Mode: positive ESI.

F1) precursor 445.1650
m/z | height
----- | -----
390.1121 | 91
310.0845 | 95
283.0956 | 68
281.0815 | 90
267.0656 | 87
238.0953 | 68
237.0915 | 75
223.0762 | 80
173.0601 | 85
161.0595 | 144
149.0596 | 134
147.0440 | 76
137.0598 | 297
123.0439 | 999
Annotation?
C27H25O6+; most likely C27H24O6 as [M+H]+. No structure assigned. Retention time: 8.0 min.
Peak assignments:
123.0439: C7H7O2+
137.0598: C8H9O2+
147.0440: C9H7O2+
149.0596: C9H9O2+
161.0595: C10H9O2+
173.0601: C11H9O2+
283.0956: C17H15O4+

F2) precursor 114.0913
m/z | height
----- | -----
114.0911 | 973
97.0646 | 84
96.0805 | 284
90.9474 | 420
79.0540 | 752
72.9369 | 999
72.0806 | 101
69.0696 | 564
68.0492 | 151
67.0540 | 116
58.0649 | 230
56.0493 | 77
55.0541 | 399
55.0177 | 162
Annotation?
C6H12NO+; most likely C6H11NO as [M+H]+. No structure assigned. Retention time: 8.2 min.
Peak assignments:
55.0177: C3H3O+ loss of C3H9N
55.0541: C4H7+ loss of C2H5NO
56.0493: C3H6N+ loss of C3H6O
58.0649: C3H8N+ loss of C3H4O
67.0540: C5H7+ loss of CH5NO
68.0492: C4H6N+ loss of C2H6O
69.0696: C5H9+ loss of CH3NO
72.0806: C4H10N+ loss of C2H2O
79.0540: C6H7+ loss of H2O + NH3
96.0805: C6H10N+ loss of H2O
97.0646: C6H9O+ loss of NH3
114.0911: precursor
Chance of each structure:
Caprolactam, OC1=NCCCCC1 as [M+H]+ 0.12
Aminocaproic acid, NCCCCCC(=O)O as [M+H-H2O]+ 0.04
Leucine, CC(C)CC(N)C(=O)O as [M+H-H2O]+ 0.04
3-iminohexan-2-one, CCCC(=N)C(C)=O as [M+H]+ 0.03
other 0.77

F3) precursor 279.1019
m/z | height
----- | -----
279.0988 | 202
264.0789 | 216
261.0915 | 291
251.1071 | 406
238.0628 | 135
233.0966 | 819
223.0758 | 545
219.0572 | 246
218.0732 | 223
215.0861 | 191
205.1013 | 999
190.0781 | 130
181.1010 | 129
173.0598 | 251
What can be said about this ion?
C18H15O3+; most likely C18H14O3 as [M+H]+. No structure assigned. Retention time: 8.2 min.
Peak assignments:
173.0598: C11H9O2+
181.1010: C14H13+ loss of C4H2O3
190.0781: C15H10+•
205.1013: C16H13+ loss of C2H2O3
223.0758: C15H11O2+ loss of C3H4O
238.0628: C15H10O3+•
279.0988: precursor
Chance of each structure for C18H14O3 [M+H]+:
Dihydrotanshinone i, Cc1cccc2c3c(ccc12)C1=C(C(=O)C3=O)C(C)CO1 0.11
other 0.89

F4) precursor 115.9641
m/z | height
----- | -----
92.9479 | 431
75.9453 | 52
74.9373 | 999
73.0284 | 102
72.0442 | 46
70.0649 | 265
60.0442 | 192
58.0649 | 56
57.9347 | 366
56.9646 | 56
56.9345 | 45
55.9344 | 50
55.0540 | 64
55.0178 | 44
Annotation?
Likely nickel adduct ion: NiC2H4NO+. Retention time: 7.8 min.

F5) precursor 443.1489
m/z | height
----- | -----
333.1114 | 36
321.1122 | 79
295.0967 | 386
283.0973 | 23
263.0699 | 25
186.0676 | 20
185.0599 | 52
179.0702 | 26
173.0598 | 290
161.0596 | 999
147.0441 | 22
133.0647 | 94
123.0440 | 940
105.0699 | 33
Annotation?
C27H23O6+; most likely C27H22O6 as [M+H]+. No structure assigned. Retention time: 8.3 min.
Peak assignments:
123.0440: C7H7O2+
133.0647: C9H9O+
161.0596: C10H9O2+
173.0598: C11H9O2+
185.0599: C12H9O2+
295.0967: C18H15O4+
321.1122: C20H17O4+

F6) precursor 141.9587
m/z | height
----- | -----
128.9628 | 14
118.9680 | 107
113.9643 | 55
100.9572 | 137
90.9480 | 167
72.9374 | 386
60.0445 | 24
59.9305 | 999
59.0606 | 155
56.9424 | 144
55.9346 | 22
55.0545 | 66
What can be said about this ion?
Likely inorganic or metal-containing ion. Retention time: 8.1 min.

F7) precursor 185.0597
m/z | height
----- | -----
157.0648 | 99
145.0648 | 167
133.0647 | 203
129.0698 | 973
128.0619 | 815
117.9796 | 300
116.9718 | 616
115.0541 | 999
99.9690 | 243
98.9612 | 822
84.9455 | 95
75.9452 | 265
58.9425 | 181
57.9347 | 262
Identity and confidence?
Tentative composition C12H9O2+. Retention time: 8.4 min.
Peak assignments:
115.0541: C9H7+ loss of C3H2O2
128.0619: C10H8+•
129.0698: C10H9+ loss of C2O2
157.0648: C11H9O+ loss of CO

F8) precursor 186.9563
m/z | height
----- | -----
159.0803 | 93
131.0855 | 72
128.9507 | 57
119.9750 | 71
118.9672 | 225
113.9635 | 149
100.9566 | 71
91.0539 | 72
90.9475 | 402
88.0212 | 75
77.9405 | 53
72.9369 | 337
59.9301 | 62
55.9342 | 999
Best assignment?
Likely inorganic or metal-containing ion. Retention time: 7.9 min.

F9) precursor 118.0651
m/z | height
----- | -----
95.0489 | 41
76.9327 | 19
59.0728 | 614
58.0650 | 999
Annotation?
Composition C8H8N+; not identified further. Retention time: 8.1 min.

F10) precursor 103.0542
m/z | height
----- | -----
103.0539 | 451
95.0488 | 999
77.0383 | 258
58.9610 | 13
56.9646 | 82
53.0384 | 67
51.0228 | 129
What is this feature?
Composition C8H7+; not identified further. Some main peaks are unassigned, so the spectrum may be mixed. Retention time: 7.8 min.

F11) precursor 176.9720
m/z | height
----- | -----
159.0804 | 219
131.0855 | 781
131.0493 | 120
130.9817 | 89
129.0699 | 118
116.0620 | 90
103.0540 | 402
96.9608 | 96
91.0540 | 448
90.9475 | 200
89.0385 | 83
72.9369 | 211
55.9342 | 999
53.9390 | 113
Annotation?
Likely inorganic or metal-containing ion. A better scan would help confirm this. Retention time: 7.9 min.

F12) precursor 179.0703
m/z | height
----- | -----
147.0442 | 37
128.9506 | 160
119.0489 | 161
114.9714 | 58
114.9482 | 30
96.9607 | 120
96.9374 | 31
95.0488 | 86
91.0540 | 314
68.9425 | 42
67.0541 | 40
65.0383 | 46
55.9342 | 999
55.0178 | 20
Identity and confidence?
Composition C10H11O3+; not identified further. A better scan would help confirm this. Some main peaks are unassigned, so the spectrum may be mixed. Retention time: 7.9 min.

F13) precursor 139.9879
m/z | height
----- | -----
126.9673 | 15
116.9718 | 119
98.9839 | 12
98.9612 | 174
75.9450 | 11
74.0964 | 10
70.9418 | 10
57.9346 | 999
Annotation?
Likely inorganic or metal-containing ion. Retention time: 8.4 min.

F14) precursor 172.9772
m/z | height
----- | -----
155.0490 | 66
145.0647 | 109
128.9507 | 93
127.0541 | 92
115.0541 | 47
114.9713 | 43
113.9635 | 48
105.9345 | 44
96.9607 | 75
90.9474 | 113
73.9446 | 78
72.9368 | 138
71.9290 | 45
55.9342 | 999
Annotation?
Likely inorganic or metal-containing ion. Retention time: 8.0 min.

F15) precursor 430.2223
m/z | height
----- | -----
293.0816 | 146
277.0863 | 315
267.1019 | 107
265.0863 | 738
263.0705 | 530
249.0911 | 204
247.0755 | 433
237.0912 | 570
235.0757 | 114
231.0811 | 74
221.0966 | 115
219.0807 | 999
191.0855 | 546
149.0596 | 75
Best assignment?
Tentative composition C24H32NO6+. Retention time: 8.0 min.

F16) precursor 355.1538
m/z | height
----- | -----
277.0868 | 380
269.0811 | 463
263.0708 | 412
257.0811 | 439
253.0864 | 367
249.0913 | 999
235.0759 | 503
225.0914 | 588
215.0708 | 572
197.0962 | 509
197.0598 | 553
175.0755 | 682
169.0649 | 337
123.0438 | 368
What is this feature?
C21H23O5+; most likely C21H22O5 as [M+H]+. No structure assigned. Retention time: 7.8 min.
Peak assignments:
123.0438: C7H7O2+
169.0649: C12H9O+
175.0755: C11H11O2+
197.0598: C13H9O2+
197.0962: C14H13O+
225.0914: C15H13O2+
249.0913: C17H13O2+
257.0811: C15H13O4+ loss of C6H10O
269.0811: C16H13O4+ loss of C5H10O
Chance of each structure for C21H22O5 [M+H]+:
Cristacarpin, COc1ccc2c(c1CC=C(C)C)OC1c3ccc(O)cc3OCC21O 0.14
Glyceollin IV, COc1cc2c(cc1CC=C(C)C)C1Oc3cc(O)ccc3C1(O)CO2 0.05
other 0.81

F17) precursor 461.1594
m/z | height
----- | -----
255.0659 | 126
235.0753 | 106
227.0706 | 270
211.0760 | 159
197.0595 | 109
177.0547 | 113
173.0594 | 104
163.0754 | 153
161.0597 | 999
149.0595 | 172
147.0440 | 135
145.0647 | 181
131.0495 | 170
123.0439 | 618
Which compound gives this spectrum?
C27H25O7+; most likely C27H24O7 as [M+H]+. No structure assigned. Retention time: 8.0 min.
Peak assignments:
123.0439: C7H7O2+
131.0495: C9H7O+
145.0647: C10H9O+
147.0440: C9H7O2+
149.0595: C9H9O2+
161.0597: C10H9O2+
163.0754: C10H11O2+
173.0594: C11H9O2+
177.0547: C10H9O3+
197.0595: C13H9O2+
227.0706: C14H11O3+
235.0753: C16H11O2+

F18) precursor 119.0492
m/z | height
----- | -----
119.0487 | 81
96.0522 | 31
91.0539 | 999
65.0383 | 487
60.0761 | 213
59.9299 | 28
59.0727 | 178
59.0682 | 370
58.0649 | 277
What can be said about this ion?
Composition C8H7O+; not identified further. Retention time: 8.1 min.
Peak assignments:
65.0383: C5H5+ loss of C3H2O
91.0539: C7H7+ loss of CO
119.0487: precursor
Chance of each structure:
Phenylacetic acid, O=C(O)Cc1ccccc1 as [M+H-H2O]+ 0.30
Benzofuran, c1ccc2occc2c1 as [M+H]+ 0.14
other 0.56

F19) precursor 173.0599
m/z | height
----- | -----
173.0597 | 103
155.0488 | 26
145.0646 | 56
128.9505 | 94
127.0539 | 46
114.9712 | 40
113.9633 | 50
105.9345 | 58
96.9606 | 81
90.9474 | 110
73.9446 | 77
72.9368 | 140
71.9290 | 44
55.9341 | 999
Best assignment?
Tentative composition C11H9O2+. Another ion of the same compound would help confirm this. Some main peaks are unassigned, so the spectrum may be mixed. Retention time: 8.1 min.

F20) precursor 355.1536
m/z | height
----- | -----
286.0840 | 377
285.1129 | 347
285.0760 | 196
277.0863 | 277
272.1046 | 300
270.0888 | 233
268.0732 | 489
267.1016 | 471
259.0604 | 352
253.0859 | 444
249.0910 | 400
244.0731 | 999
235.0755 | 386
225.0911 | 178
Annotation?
C21H23O5+; most likely C21H22O5 as [M+H]+. No structure assigned. Retention time: 8.2 min.
Peak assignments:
225.0911: C15H13O2+
235.0755: C16H11O2+
244.0731: C14H12O4+•
249.0910: C17H13O2+
253.0859: C16H13O3+
259.0604: C14H11O5+ loss of C7H12
267.1016: C17H15O3+ loss of C4H8O2
268.0732: C16H12O4+•
270.0888: C16H14O4+•
272.1046: C16H16O4+•
285.0760: C16H13O5+ loss of C5H10

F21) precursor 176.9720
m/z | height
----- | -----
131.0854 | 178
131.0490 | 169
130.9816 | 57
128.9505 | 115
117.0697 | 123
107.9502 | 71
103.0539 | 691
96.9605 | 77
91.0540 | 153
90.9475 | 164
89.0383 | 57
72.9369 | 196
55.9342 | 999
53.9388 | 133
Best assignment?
Likely inorganic or metal-containing ion. Retention time: 8.3 min.

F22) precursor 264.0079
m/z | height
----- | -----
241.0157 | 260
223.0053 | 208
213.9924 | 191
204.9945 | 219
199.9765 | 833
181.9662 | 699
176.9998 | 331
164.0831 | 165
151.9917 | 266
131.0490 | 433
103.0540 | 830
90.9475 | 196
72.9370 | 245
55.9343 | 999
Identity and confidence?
Likely iron adduct ion: FeC11H12O4+. Retention time: 8.4 min.

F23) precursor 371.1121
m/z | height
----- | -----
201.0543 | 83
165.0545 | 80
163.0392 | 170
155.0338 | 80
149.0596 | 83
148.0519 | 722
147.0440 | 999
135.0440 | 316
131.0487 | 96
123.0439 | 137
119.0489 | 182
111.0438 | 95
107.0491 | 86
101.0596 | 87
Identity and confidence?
C20H19O7+; most likely C20H18O7 as [M+H]+. No structure assigned. Retention time: 7.8 min.
Peak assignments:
101.0596: C5H9O2+
107.0491: C7H7O+
111.0438: C6H7O2+
119.0489: C8H7O+
123.0439: C7H7O2+
131.0487: C9H7O+
135.0440: C8H7O2+
147.0440: C9H7O2+
148.0519: C9H8O2+•
149.0596: C9H9O2+
155.0338: C7H7O4+
163.0392: C9H7O3+
165.0545: C9H9O3+
201.0543: C12H9O3+

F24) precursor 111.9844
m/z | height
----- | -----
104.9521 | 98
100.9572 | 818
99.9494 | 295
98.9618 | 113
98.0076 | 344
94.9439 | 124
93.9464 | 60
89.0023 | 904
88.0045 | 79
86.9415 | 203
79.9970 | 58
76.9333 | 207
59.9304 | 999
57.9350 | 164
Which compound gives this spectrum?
Likely inorganic or metal-containing ion. Retention time: 8.3 min.

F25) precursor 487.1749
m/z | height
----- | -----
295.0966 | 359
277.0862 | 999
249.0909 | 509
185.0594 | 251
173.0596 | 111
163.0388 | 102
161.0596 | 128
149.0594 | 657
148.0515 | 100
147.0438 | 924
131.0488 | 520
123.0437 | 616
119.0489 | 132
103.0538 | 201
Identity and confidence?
Low-mass fragments fit 123.0437 C7H7O2+, 103.0538 C8H7+. Retention time: 8.2 min.

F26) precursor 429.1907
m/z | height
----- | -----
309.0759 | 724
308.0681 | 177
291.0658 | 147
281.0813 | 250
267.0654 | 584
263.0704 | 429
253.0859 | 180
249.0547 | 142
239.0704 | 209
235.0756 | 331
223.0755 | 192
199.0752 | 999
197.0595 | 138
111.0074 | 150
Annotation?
C24H29O7+; most likely C24H28O7 as [M+H]+. No structure assigned. Retention time: 8.4 min.
Peak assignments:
111.0074: C5H3O3+
197.0595: C13H9O2+
199.0752: C13H11O2+
223.0755: C15H11O2+
235.0756: C16H11O2+
239.0704: C15H11O3+
253.0859: C16H13O3+
267.0654: C16H11O4+

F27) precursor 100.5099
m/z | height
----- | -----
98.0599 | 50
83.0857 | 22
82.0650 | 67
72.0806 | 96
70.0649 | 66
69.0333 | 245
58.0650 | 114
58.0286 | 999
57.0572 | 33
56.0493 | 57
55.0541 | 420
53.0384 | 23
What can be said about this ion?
No confident match or formula. Retention time: 8.2 min.

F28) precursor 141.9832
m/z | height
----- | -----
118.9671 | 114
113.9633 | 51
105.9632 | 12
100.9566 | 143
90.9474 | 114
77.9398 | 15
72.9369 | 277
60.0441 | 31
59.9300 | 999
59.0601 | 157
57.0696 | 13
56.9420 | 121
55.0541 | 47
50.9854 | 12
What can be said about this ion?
Likely inorganic or metal-containing ion. Retention time: 8.3 min.

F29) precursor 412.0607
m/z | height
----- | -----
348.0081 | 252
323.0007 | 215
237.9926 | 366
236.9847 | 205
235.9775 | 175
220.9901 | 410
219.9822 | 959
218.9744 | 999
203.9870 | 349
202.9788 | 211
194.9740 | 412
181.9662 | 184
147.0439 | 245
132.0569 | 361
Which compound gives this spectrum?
Formula candidates: C16H15FN3O7S+ (100% of fragment height). Retention time: 8.4 min.

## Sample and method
Species: Piper
Instrument: Orbitrap ID-X
Preparation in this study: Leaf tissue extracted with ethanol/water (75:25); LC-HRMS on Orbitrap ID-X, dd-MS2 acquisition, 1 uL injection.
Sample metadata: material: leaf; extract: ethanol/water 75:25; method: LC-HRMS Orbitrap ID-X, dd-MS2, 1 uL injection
Project: Piper Plants LC-HRMS Screening
